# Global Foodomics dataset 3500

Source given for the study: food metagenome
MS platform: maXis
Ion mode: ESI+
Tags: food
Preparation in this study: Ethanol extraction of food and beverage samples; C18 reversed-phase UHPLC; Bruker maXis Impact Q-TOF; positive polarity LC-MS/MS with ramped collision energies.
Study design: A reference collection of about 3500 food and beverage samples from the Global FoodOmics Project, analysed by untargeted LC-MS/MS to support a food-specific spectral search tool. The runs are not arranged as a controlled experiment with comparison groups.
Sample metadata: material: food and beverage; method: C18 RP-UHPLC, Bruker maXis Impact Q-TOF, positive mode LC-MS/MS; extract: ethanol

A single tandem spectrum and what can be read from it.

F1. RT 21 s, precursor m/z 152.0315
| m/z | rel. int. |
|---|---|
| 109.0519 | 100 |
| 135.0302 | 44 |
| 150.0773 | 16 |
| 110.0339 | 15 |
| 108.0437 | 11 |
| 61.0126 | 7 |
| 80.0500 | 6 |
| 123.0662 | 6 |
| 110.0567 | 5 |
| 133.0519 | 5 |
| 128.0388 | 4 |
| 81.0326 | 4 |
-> The ion is C5H7NNaO3+. Another ion of the same compound would help confirm this. Much of the strong signal is not assigned to this ion.
